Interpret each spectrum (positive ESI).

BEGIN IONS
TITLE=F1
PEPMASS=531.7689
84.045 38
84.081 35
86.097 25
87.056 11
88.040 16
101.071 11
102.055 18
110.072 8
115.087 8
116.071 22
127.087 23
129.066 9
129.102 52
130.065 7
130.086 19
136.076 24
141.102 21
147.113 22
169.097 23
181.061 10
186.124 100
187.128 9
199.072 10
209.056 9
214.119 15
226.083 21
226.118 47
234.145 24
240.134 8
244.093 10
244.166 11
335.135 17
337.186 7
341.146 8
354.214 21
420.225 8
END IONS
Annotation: Small ions: 147.113 C6H15N2O2+, 130.065 C9H8N+, 129.066 C5H9N2O2+, 116.071 C5H10NO2+, 115.087 C5H11N2O+, 110.072 C5H8N3+, 102.055 C4H8NO2+, 101.071 C4H9N2O+, 88.040 C3H6NO2+, 87.056 C3H7N2O+, 86.097 C5H12N+, 84.081 C5H10N+, 84.045 C4H6NO+. Commonly read as 86.097 (leucine or isoleucine immonium), 84.081 (lysine or pipecolate immonium), 84.045 (glutamate or glutamine fragment), though other structures fit. No formula scored well. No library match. RT 7.9 min.

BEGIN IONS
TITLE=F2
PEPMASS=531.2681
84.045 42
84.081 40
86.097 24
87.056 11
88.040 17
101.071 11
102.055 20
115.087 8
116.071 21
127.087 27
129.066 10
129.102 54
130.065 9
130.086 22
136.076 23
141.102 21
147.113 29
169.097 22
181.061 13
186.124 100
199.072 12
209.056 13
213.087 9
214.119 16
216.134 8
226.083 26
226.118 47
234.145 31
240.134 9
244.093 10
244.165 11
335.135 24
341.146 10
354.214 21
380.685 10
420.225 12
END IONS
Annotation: Small ions: 147.113 C6H15N2O2+, 130.065 C9H8N+, 129.066 C5H9N2O2+, 116.071 C5H10NO2+, 115.087 C5H11N2O+, 102.055 C4H8NO2+, 101.071 C4H9N2O+, 88.040 C3H6NO2+, 87.056 C3H7N2O+, 86.097 C5H12N+, 84.081 C5H10N+, 84.045 C4H6NO+. Commonly read as 86.097 (leucine or isoleucine immonium), 84.081 (lysine or pipecolate immonium), 84.045 (glutamate or glutamine fragment), though other structures fit. No formula scored well. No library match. RT 7.9 min.

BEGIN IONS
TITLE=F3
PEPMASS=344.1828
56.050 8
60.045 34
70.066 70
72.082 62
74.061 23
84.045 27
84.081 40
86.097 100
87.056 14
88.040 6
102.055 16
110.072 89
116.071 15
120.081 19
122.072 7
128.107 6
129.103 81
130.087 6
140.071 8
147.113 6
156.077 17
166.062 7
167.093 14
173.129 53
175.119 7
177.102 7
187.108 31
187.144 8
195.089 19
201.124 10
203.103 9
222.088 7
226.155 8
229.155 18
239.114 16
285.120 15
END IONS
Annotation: C15H26N3O6+; most likely C15H25N3O6 as [M+H]+. No structure assigned. Confidence 0.90. RT 7.9 min.
Peak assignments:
229.155 C11H21N2O3+ (loss of C4H5NO3)
226.155 C11H20N3O2+ (loss of C4H6O4)
203.103 C8H15N2O4+ (loss of C7H11NO2)
201.124 C9H17N2O3+ (loss of C6H9NO3)
187.144 C9H19N2O2+ (loss of C6H7NO4)
187.108 C8H15N2O3+ (loss of C7H11NO3)
177.102 C10H13N2O+ (loss of C5H13NO5)
173.129 C8H17N2O2+ (loss of C7H9NO4)
166.062 C7H8N3O2+ (loss of C8H18O4)
156.077 C6H10N3O2+ (loss of C9H16O4)
147.113 C6H15N2O2+ (loss of C9H11NO4)
140.071 C7H10NO2+
130.087 C6H12NO2+
129.103 C6H13N2O+
128.107 C7H14NO+
122.072 C6H8N3+
120.081 C8H10N+
116.071 C5H10NO2+
110.072 C5H8N3+
102.055 C4H8NO2+
88.040 C3H6NO2+
87.056 C3H7N2O+
86.097 C5H12N+
84.081 C5H10N+
84.045 C4H6NO+
74.061 C3H8NO+
72.082 C4H10N+
70.066 C4H8N+
60.045 C2H6NO+
56.050 C3H6N+

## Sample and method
Sample origin: Mus musculus
MS platform: Q-Exactive
Study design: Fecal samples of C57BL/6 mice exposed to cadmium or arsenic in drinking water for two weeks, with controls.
Time: 2 weeks exposure
Material: feces
Medium: drinking water
Strain: C57BL/6
Method: nanoLC Q-Exactive positive DDA
Study: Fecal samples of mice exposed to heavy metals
